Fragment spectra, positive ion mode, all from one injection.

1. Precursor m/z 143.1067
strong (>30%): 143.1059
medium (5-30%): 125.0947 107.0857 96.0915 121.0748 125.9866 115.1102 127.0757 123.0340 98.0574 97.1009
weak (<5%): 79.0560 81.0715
C8H15O2+; most likely C8H14O2 as [M+H]+. No structure assigned. Retention 4.6 min.

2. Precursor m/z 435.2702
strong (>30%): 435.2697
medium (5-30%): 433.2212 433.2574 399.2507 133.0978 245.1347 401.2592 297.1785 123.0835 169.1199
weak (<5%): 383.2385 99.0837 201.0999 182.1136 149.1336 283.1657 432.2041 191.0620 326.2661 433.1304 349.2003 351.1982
Losses from the precursor: 2 H2O to 399.2507. Small ions: 149.1336 C11H17+. Formula: undetermined. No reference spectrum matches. Retention 4.7 min.

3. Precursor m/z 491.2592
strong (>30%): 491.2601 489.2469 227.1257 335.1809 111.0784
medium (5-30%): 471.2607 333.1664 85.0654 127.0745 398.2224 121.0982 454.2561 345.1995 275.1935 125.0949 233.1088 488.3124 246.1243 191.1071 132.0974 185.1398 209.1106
Losses from the precursor: C6H10O4 to 345.1995. Small ions: 85.0654 C5H9O+. Formula: undetermined. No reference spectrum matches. Retention 4.6 min.

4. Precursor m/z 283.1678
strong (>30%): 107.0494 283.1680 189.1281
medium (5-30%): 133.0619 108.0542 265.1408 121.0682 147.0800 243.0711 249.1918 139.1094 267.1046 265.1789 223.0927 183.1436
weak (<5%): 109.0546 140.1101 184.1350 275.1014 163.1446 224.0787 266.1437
Ion formula probably C19H23O2+. Retention 4.5 min.
Peaks:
283.1680 C19H23O2+ (precursor)
189.1281 C13H17O+
147.0800 C10H11O+
107.0494 C7H7O+

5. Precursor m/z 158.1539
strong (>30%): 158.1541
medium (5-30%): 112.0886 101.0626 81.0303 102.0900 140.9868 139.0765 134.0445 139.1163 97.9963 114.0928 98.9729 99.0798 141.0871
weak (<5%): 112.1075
Ion formula probably C9H20NO+. Retention 4.6 min.

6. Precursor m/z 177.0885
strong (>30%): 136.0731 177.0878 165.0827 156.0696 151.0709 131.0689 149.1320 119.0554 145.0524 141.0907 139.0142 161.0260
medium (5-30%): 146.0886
The ion is C9H14NaO2+. Another ion of the same compound would help confirm this. Much of the strong signal is not assigned to this ion. Retention 4.5 min.

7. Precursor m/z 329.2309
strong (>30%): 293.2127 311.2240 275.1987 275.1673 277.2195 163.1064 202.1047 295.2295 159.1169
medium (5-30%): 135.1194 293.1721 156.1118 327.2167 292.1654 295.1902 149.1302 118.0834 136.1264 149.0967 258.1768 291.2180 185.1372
Ion formula probably C18H33O5+. This scan alone may not settle the call. Much of the strong signal is not assigned to this ion. Retention 4.7 min.

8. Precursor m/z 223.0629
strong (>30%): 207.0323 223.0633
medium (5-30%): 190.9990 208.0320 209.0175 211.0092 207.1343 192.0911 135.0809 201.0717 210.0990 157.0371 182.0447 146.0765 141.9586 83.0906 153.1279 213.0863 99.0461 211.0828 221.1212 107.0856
Small ions: 135.0809 C9H11O+, 107.0856 C8H11+. Formula: undetermined. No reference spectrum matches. Retention 4.6 min.

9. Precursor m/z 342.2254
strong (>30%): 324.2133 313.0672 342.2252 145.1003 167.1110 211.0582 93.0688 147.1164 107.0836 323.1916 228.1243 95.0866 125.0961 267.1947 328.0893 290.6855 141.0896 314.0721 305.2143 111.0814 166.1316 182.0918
Ion formula probably C18H32NO5+. This scan alone may not settle the call. Retention 4.6 min.

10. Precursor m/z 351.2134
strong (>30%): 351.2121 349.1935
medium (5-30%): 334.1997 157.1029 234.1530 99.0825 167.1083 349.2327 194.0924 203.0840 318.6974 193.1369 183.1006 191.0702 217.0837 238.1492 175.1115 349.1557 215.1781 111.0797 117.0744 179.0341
Ion formula probably C18H32NaO5+. Another ion of the same compound would help confirm this. Retention 4.6 min.

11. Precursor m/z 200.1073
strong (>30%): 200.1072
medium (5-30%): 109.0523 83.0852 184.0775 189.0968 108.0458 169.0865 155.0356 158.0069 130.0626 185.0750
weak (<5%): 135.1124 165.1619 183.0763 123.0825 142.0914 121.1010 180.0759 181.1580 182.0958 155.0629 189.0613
C13H14NO+; most likely C13H13NO as [M+H]+. No structure assigned. Retention 4.8 min.

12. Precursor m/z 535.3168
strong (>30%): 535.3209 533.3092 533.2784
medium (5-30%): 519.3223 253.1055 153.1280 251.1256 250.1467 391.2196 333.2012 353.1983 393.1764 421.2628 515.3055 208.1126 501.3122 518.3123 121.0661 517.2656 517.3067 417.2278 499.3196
Losses from the precursor: H2O to 517.3067. Small ions: 153.1280 C10H17O+. Formula: undetermined. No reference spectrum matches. Retention 4.5 min.

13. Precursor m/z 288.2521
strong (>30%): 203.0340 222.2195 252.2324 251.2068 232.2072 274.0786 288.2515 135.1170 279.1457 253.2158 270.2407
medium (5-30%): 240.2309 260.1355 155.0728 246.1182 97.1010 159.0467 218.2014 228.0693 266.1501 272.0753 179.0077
Losses from the precursor: H2O to 270.2407, H2O + NH3 to 253.2158. Small ions: 97.1010 C7H13+. Formula: undetermined. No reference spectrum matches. Retention 4.8 min.

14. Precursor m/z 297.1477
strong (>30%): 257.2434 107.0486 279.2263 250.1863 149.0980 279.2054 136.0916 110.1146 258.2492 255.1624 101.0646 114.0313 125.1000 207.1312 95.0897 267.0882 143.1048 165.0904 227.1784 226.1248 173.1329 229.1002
Ion formula probably C19H21O3+. This scan alone may not settle the call. Much of the strong signal is not assigned to this ion. Retention 4.7 min.

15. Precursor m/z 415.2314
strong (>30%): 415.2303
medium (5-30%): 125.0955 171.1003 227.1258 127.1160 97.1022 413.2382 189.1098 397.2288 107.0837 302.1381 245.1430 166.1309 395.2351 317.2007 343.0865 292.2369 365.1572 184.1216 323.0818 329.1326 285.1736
Ion formula probably C21H35O8+. Another ion of the same compound would help confirm this. Retention 4.5 min.

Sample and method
Organism: Homo sapiens
MS platform: maXis
Material: skin of right hand
Study: Amazon urbanization skin and environmental samples
